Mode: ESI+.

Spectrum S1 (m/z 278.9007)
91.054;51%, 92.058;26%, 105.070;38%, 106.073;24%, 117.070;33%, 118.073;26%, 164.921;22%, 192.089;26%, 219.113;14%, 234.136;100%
Unassigned.

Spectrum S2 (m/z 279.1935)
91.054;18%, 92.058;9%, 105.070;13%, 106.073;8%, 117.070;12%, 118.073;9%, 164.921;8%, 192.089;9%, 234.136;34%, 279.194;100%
Ion formula probably C20H24N+. The selected precursor is its M+1 isotope peak.

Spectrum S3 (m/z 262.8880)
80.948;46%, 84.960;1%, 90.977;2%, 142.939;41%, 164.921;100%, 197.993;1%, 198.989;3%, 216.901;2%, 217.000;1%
Likely inorganic or metal-containing ion.

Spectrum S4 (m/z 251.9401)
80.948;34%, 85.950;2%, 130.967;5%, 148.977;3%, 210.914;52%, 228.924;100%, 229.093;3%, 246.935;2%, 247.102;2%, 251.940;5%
Likely inorganic or metal-containing ion.

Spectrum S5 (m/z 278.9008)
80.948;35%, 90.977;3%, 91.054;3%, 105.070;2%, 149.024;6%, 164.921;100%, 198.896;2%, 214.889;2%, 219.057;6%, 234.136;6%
Likely inorganic or metal-containing ion.

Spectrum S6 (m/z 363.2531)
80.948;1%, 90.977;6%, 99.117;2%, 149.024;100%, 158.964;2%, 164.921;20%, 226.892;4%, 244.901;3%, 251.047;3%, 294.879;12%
Likely Diheptyl phthalate, CCCCCCCOC(=O)c1ccccc1C(=O)OCCCCCCC or a close isomer (C22H34O4, [M+H]+).
Structure candidates for C22H34O4 [M+H]+, most likely first: 19% Diheptyl phthalate, CCCCCCCOC(=O)c1ccccc1C(=O)OCCCCCCC; 19% Diisoheptyl phthalate, CC(C)CCCCOC(=O)c1ccccc1C(=O)OCCCCC(C)C; 8% bis(2,4-dimethylpentan-3-yl) benzene-1,2-dicarboxylate, CC(C)C(OC(=O)c1ccccc1C(=O)OC(C(C)C)C(C)C)C(C)C; 5% bis(2-ethylpentyl) benzene-1,2-dicarboxylate, CCCC(CC)COC(=O)c1ccccc1C(=O)OCC(CC)CCC; 4% bis(2-methylhexyl) benzene-1,2-dicarboxylate, CCCCC(C)COC(=O)c1ccccc1C(=O)OCC(C)CCCC; 45% other
Fragment ions: 149.024 = C8H5O3+

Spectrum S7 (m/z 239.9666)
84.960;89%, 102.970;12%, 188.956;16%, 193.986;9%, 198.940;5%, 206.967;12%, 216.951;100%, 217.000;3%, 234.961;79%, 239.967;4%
Likely inorganic or metal-containing ion.

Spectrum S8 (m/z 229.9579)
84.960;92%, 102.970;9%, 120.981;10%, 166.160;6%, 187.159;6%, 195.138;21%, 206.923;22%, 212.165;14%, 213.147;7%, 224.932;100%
Likely inorganic or metal-containing ion.

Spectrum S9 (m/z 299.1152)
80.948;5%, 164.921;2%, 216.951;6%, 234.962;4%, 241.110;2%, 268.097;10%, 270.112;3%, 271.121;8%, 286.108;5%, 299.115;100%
Neutral losses: CO to 271.121.

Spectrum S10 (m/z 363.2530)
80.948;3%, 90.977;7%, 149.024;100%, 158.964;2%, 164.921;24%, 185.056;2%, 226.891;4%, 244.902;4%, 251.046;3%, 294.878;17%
Likely Diheptyl phthalate, CCCCCCCOC(=O)c1ccccc1C(=O)OCCCCCCC or a close isomer (C22H34O4, [M+H]+).
Structure candidates for C22H34O4 [M+H]+, most likely first: 19% Diheptyl phthalate, CCCCCCCOC(=O)c1ccccc1C(=O)OCCCCCCC; 19% Diisoheptyl phthalate, CC(C)CCCCOC(=O)c1ccccc1C(=O)OCCCCC(C)C; 8% bis(2,4-dimethylpentan-3-yl) benzene-1,2-dicarboxylate, CC(C)C(OC(=O)c1ccccc1C(=O)OC(C(C)C)C(C)C)C(C)C; 5% bis(2-ethylpentyl) benzene-1,2-dicarboxylate, CCCC(CC)COC(=O)c1ccccc1C(=O)OCC(CC)CCC; 4% bis(2-methylhexyl) benzene-1,2-dicarboxylate, CCCCC(C)COC(=O)c1ccccc1C(=O)OCC(C)CCCC; 45% other
Fragment ions: 149.024 = C8H5O3+

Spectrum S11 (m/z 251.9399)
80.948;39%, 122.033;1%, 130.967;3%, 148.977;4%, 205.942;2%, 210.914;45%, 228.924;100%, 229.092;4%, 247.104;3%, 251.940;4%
Likely inorganic or metal-containing ion.

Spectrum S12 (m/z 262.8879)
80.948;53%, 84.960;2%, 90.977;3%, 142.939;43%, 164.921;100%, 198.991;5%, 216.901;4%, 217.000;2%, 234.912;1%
Likely inorganic or metal-containing ion.

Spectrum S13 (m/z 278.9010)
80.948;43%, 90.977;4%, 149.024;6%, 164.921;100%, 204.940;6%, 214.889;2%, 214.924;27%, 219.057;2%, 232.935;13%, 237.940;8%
Likely inorganic or metal-containing ion.

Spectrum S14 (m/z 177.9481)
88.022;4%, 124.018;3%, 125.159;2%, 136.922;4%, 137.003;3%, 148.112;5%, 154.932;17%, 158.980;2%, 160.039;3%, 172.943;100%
Likely inorganic or metal-containing ion.

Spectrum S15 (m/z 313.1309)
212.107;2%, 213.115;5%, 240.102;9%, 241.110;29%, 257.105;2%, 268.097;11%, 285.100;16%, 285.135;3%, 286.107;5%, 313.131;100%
Neutral losses: CO to 285.135, C2H4 to 285.100.

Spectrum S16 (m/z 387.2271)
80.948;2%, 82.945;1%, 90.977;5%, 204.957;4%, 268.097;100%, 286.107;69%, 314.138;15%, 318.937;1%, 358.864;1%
Candidate ion formulas, none certain: C22H31N2O4+, score 0.15.

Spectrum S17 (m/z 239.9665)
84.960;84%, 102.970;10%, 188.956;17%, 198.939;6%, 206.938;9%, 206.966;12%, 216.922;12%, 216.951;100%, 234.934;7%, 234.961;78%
Likely inorganic or metal-containing ion.

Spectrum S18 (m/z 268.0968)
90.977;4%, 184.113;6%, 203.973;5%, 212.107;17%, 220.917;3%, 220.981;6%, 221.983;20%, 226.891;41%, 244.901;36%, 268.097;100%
Ion formula probably C16H14NO3+.

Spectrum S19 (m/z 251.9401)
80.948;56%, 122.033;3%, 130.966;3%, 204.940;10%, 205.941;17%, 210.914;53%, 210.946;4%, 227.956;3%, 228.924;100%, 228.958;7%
Likely inorganic or metal-containing ion.

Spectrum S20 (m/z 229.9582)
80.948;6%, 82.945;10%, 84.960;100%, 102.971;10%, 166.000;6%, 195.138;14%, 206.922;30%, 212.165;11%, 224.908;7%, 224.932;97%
Likely inorganic or metal-containing ion.

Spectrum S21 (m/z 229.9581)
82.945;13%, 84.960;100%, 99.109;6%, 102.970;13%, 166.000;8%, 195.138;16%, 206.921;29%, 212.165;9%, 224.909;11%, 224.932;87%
Likely inorganic or metal-containing ion.

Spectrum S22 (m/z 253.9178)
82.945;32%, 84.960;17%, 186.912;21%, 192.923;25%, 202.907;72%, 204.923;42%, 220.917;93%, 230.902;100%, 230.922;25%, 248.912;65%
Likely inorganic or metal-containing ion.

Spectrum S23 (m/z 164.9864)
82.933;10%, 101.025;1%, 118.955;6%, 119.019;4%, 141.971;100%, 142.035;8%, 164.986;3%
Likely inorganic or metal-containing ion.

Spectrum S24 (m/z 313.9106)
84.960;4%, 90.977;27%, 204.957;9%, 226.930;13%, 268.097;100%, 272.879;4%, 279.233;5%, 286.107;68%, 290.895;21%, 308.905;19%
Likely inorganic or metal-containing ion.

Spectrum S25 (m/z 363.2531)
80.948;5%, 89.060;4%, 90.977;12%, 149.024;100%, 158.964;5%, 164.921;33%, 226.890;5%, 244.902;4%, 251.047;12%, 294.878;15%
Likely Diheptyl phthalate, CCCCCCCOC(=O)c1ccccc1C(=O)OCCCCCCC or a close isomer (C22H34O4, [M+H]+).
Structure candidates for C22H34O4 [M+H]+, most likely first: 19% Diheptyl phthalate, CCCCCCCOC(=O)c1ccccc1C(=O)OCCCCCCC; 19% Diisoheptyl phthalate, CC(C)CCCCOC(=O)c1ccccc1C(=O)OCCCCC(C)C; 8% bis(2,4-dimethylpentan-3-yl) benzene-1,2-dicarboxylate, CC(C)C(OC(=O)c1ccccc1C(=O)OC(C(C)C)C(C)C)C(C)C; 5% bis(2-ethylpentyl) benzene-1,2-dicarboxylate, CCCC(CC)COC(=O)c1ccccc1C(=O)OCC(CC)CCC; 4% bis(2-methylhexyl) benzene-1,2-dicarboxylate, CCCCC(C)COC(=O)c1ccccc1C(=O)OCC(C)CCCC; 45% other
Fragment ions: 149.024 = C8H5O3+

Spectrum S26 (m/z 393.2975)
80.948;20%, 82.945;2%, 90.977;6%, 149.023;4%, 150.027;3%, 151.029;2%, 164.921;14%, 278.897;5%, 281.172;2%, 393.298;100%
Ion formula probably C22H42NaO4+. This spectrum alone may not be enough to confirm it.

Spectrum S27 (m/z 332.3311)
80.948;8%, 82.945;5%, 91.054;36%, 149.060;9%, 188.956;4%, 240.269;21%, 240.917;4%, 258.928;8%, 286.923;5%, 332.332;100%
Likely Benzyl-dimethyl-tetradecylammonium, CCCCCCCCCCCCCC[N+](C)(C)Cc1ccccc1 or a close isomer (C23H42N, [M]+).
Structure candidates for C23H42N [M]+, most likely first: 36% Benzyl-dimethyl-tetradecylammonium, CCCCCCCCCCCCCC[N+](C)(C)Cc1ccccc1; 64% other
Fragment ions: 91.054 = C7H7+; 240.269 = C16H34N+; 332.332 = C23H42N+ (precursor)

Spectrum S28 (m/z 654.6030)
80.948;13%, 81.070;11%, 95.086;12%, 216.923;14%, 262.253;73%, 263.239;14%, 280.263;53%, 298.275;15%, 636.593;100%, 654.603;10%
Tentatively the lipid Cer 40:1;O4 (C40H79NO5, [M+H]+).
Fragment ions: 81.070 = C6H9+; 95.086 = C7H11+; 262.253 = C18H32N+; 280.263 = C18H34NO+; 298.275 = C18H36NO2+; 636.593 = C40H78NO4+; 654.603 = C40H80NO5+ (precursor)

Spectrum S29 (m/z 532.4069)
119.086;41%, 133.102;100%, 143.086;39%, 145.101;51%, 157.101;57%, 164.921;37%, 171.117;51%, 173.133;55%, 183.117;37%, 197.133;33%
Small ions: 173.133 C13H17+, 171.117 C13H15+, 157.101 C12H13+, 145.101 C11H13+, 143.086 C11H11+, 133.102 C10H13+, 119.086 C9H11+.

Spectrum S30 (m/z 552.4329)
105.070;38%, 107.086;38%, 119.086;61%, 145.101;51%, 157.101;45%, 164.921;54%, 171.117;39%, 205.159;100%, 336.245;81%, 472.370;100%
Small ions: 171.117 C13H15+, 157.101 C12H13+, 145.101 C11H13+, 119.086 C9H11+, 107.086 C8H11+, 105.070 C8H9+.

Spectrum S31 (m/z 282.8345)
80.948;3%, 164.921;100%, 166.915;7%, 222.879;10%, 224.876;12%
Likely inorganic or metal-containing ion.

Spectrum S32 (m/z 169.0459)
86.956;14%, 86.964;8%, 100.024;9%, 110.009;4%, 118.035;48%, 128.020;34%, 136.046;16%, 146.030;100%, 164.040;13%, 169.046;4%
Likely magnesium adduct ion: MgC5H9N2O3+.

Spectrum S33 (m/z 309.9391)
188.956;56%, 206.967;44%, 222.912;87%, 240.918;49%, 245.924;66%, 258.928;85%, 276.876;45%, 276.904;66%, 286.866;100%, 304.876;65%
Likely inorganic or metal-containing ion.

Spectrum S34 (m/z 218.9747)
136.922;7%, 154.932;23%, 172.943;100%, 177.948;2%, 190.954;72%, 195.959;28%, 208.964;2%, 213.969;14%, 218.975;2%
Likely inorganic or metal-containing ion.

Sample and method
MS platform: Q Exactive
Preparation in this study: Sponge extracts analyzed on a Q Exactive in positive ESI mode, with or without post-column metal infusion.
Sample metadata: run type: pooled QC; method: positive mode, V/Ca/Mg infusion
Title: 06102022 QE pos-mode
MassIVE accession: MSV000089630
